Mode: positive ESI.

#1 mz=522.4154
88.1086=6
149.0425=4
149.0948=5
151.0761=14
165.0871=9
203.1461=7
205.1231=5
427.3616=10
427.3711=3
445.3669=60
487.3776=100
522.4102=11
C31H56NO5+; most likely C31H52O5 as [M+NH4]+. No structure assigned. Retention time: 4.6 min.

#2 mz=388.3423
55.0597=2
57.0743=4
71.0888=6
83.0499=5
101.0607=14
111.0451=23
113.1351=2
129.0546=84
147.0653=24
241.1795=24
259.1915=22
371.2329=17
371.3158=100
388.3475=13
[M+NH4]+ of C22H42O4; probably Di(2-ethylhexyl) adipate, CCCCC(CC)COC(=O)CCCCC(=O)OCC(CC)CCCC or a near isomer. Retention time: 4.3 min.
Ranked candidates for C22H42O4 [M+NH4]+: Di(2-ethylhexyl) adipate, CCCCC(CC)COC(=O)CCCCC(=O)OCC(CC)CCCC: 0.45; Dioctyl adipate, CCCCCCCCOC(=O)CCCCC(=O)OCCCCCCCC: 0.07; something else: 0.48

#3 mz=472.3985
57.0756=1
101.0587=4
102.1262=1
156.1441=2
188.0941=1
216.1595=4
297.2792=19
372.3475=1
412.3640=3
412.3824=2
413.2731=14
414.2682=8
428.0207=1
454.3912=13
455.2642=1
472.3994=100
Mass differences fit H2O to 454.3912. Ion formula probably C27H54NO5+. Retention time: 4.5 min.
Ranked candidates for C27H53NO5 [M+H]+: CCCCCCCCCCCCCCCC(=O)OC(C)CN(CC(C)O)CC(C)OC(C)=O (in silico): 0.12; something else: 0.88

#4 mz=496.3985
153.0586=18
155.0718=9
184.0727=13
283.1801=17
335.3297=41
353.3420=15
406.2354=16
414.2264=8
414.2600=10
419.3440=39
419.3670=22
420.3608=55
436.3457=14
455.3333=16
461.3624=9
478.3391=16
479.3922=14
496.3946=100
Mass differences fit H2O + NH3 to 461.3624. Retention time: 5.1 min.

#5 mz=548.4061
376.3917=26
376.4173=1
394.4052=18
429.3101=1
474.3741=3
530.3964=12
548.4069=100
Mass differences fit H2O to 530.3964. Formula candidates: C34H55NNaO3+, score 0.19. Retention time: 4.8 min.

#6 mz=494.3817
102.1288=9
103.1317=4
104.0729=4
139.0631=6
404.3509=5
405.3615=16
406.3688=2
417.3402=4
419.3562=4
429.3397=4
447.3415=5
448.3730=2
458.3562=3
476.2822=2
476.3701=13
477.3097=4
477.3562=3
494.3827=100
Mass differences fit NH3 to 477.3562. Fragment formulas: 477.3562 C29H49O5+, 406.3688 C26H48NO2+, 102.1288 C6H16N+. Ion formula probably C29H52NO5+. Retention time: 4.2 min.

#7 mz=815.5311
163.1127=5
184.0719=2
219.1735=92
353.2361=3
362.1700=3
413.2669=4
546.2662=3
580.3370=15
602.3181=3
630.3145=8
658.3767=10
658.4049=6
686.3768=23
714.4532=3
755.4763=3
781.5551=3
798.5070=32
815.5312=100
Mass differences fit NH3 to 798.5070. Small ions: 163.1127 C11H15O+. Retention time: 5.1 min.

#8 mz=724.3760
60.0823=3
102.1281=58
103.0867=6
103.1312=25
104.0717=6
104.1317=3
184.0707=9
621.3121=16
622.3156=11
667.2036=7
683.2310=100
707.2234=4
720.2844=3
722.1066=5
Small ions: 103.0867 C4H11N2O+, 102.1281 C6H16N+. Retention time: 4.8 min.

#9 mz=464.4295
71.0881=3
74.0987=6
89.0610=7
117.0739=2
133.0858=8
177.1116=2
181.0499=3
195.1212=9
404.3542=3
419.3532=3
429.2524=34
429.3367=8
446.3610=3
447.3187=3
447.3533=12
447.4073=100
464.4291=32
C26H58NO5+; most likely C26H54O5 as [M+NH4]+. No structure assigned. A better scan would help confirm this. Retention time: 4.7 min.
Ranked candidates for C26H54O5 [M+NH4]+: 2-[2-[2-(2-octadecoxyethoxy)ethoxy]ethoxy]ethanol, CCCCCCCCCCCCCCCCCCOCCOCCOCCOCCO: 0.43; something else: 0.57

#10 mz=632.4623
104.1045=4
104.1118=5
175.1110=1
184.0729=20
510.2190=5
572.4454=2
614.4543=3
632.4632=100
Mass differences fit H2O to 614.4543. Fragment formulas: 614.4543 C34H65NO6P+, 184.0729 C5H15NO4P+. C34H67NO7P+; most likely C34H66NO7P as [M+H]+. No structure assigned. Retention time: 4.6 min.

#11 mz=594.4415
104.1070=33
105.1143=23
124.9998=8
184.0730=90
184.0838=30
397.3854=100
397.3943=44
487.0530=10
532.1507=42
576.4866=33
Small ions: 105.1143 C3H13N4+, 104.1070 C5H14NO+. Commonly read as 104.1070 (choline), though other structures fit. Retention time: 4.7 min.

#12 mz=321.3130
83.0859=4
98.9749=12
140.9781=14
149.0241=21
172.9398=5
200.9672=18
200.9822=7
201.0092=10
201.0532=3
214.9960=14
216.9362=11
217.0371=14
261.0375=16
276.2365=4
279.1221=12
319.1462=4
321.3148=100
Ion formula probably C22H41O+. A better scan would help confirm this. Retention time: 4.6 min.

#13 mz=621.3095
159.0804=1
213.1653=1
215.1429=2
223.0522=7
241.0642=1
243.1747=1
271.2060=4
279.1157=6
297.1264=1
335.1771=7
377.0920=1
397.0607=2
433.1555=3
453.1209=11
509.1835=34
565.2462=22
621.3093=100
C33H51O7P2+; most likely C33H50O7P2 as [M+H]+. No structure assigned. Retention time: 4.9 min.
Ranked candidates for C33H50O7P2 [M+H]+: CC(C)(C)c1ccc(OP2OCC3(CO2)COP(=O)(Oc2ccc(C(C)(C)C)cc2C(C)(C)C)OC3)c(C(C)(C)C)c1: 0.30; CC(C)(C)c1ccc(OP2(=O)OCC3(CO2)COP(=O)(c2ccc(C(C)(C)C)cc2C(C)(C)C)OC3)c(C(C)(C)C)c1 (in silico): 0.04; something else: 0.66

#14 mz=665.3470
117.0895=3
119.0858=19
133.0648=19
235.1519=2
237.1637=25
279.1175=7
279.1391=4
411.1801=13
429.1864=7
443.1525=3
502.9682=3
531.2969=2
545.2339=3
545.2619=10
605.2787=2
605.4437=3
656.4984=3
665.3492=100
Small ions: 119.0858 C9H11+. Retention time: 4.4 min.

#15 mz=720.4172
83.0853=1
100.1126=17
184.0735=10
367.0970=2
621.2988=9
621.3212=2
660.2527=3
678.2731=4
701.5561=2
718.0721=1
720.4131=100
Small ions: 100.1126 C6H14N+, 83.0853 C6H11+. Retention time: 4.8 min.

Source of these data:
Species: Homo sapiens
Clinical group: control
Material: plasma
Study: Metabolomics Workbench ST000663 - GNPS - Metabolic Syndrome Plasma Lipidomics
